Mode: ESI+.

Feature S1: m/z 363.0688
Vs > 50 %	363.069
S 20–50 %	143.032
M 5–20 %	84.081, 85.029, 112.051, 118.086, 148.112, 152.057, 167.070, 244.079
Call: Small ions: 148.112 C10H14N+, 118.086 C5H12NO2+, 112.051 C4H6N3O+, 85.029 C4H5O2+, 84.081 C5H10N+. Possible markers: 84.081 (lysine or pipecolate immonium). Tentative formulas, best first: C9H17N4NaO8P+ (94% of fragment height). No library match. RT 17 s.

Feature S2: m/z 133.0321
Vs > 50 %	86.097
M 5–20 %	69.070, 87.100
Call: Small ions: 69.070 C5H9+. No confident formula. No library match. RT 20 s.

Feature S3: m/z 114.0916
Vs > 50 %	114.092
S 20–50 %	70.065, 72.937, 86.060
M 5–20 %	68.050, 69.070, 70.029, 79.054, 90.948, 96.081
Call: Ion formula C6H12NO+; adduct and structure open. RT 20 s.
Peak formulas, by exact mass: m/z 68.050 C4H6N+ (C2H6O lost); m/z 69.070 C5H9+ (CH3NO lost); m/z 70.029 C3H4NO+ (C3H8 lost); m/z 70.065 C4H8N+ (C2H4O lost); m/z 79.054 C6H7+ (H2O + NH3 lost); m/z 86.060 C4H8NO+ (C2H4 lost); m/z 96.081 C6H10N+ (H2O lost); m/z 114.092 C6H12NO+ (precursor)
Possible structures for C6H13NO2 [M+H-H2O]+ (probability): Aminocaproic acid, NCCCCCC(=O)O, p=0.13; 5-amino-3-methylpentanoic acid, CC(CCN)CC(=O)O, p=0.04; none of these, p=0.83

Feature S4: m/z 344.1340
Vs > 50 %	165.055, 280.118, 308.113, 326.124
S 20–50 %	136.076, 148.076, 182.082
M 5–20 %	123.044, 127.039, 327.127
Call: [M+H]+ of C15H21NO8; probably N-Fructosyl tyrosine, O=C(O)C(Cc1ccc(O)cc1)NCC1(O)OC(CO)C(O)C1O or a near isomer. Likely class: Carboxylic acids and derivatives. RT 21 s.
Peak formulas, by exact mass: m/z 123.044 C7H7O2+; m/z 127.039 C6H7O3+; m/z 136.076 C8H10NO+; m/z 148.076 C9H10NO+; m/z 165.055 C9H9O3+; m/z 182.082 C9H12NO3+; m/z 280.118 C14H18NO5+ (CH2O2 + H2O lost); m/z 308.113 C15H18NO6+ (2 H2O lost); m/z 326.124 C15H20NO7+ (H2O lost)
Possible structures for C15H21NO8 [M+H]+ (probability): N-Fructosyl tyrosine, O=C(O)C(Cc1ccc(O)cc1)NCC1(O)OC(CO)C(O)C1O, p=0.27; N-(1-deoxy-fructopyranos-1-yl)-tyrosine betaine, O=C(O)C(Cc1ccc(O)cc1)NCC1(O)OCC(O)C(O)C1O, p=0.15; O=C(O)C(Cc1ccc(O)cc1)NCC(=O)C(O)C(O)C(O)CO, p=0.03; none of these, p=0.55

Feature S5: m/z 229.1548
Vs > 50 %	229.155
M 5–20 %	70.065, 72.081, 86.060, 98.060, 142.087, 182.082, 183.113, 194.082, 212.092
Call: Ion formula probably C11H21N2O3+. RT 22 s.
Peak formulas, by exact mass: m/z 70.065 C4H8N+; m/z 72.081 C4H10N+; m/z 86.060 C4H8NO+; m/z 98.060 C5H8NO+; m/z 142.087 C7H12NO2+ (C4H9NO lost); m/z 183.113 C9H15N2O2+ (C2H6O lost); m/z 229.155 C11H21N2O3+ (precursor)

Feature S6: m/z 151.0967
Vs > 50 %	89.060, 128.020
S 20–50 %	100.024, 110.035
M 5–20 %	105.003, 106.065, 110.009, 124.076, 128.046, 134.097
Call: [M+H]+ of C6H14O4, probably Triethylene glycol, OCCOCCOCCO. Some main peaks are unassigned, so the spectrum may be mixed. RT 24 s.

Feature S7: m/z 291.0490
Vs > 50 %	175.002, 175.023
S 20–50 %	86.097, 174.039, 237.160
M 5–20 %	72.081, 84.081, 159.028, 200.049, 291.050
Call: Tentatively Deoxyinosine, O=c1[nH]cnc2c1ncn2C1CC(O)C(CO)O1 or a related isomer (C10H12N4O4, [M+K]+). This ion alone may not settle the call. RT 25 s.
Peak formulas, by exact mass: m/z 72.081 C4H10N+; m/z 84.081 C5H10N+; m/z 174.039 C4H6N4O4+•; m/z 291.050 C10H12KN4O4+ (precursor)

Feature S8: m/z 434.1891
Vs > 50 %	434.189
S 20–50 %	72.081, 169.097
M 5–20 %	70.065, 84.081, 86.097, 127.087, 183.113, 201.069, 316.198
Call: Ion formula probably C17H32N5O4S2+. RT 25 s.
Peak formulas, by exact mass: m/z 70.065 C4H8N+; m/z 72.081 C4H10N+; m/z 84.081 C5H10N+; m/z 86.097 C5H12N+; m/z 127.087 C6H11N2O+; m/z 169.097 C8H13N2O2+; m/z 183.113 C9H15N2O2+; m/z 316.198 C13H26N5O4+; m/z 434.189 C17H32N5O4S2+ (precursor)

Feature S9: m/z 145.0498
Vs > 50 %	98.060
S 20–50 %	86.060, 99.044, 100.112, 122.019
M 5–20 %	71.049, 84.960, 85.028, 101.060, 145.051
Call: Ion formula C6H9O4+; adduct and structure open. Some main peaks are unassigned, so the spectrum may be mixed. RT 26 s.

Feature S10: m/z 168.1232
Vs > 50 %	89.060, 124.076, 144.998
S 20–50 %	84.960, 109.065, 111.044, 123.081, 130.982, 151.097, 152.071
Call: Ion formula C6H18NO4+; adduct and structure open. Some main peaks are unassigned, so the spectrum may be mixed. RT 26 s.

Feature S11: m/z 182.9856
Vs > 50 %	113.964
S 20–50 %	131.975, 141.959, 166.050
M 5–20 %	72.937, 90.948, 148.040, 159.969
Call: Likely inorganic or metal-containing ion. RT 26 s.

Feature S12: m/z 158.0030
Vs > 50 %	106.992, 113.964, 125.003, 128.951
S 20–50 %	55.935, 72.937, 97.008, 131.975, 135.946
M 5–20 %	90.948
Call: Likely iron adduct ion: FeC5H10O2+. RT 26 s.

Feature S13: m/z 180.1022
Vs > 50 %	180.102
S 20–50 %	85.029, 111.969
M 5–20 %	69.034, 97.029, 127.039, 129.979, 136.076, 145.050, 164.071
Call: Small ions: 136.076 C8H10NO+, 97.029 C5H5O2+, 85.029 C4H5O2+, 69.034 C4H5O+. Possible markers: 136.076 (tyrosine immonium). No confident formula. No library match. RT 27 s.

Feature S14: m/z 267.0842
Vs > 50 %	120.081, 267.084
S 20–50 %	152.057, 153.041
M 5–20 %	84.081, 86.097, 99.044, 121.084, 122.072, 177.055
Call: Small ions: 122.072 C6H8N3+, 120.081 C8H10N+, 99.044 C5H7O2+, 86.097 C5H12N+, 84.081 C5H10N+. Possible markers: 120.081 (phenylalanine immonium). No confident formula. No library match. RT 27 s.

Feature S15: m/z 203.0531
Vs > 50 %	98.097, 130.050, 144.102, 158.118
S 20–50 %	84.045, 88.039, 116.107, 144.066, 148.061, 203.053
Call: Ion formula probably C6H12NaO6+. This scan alone may not settle the call. Some main peaks are unassigned, so the spectrum may be mixed. RT 28 s.
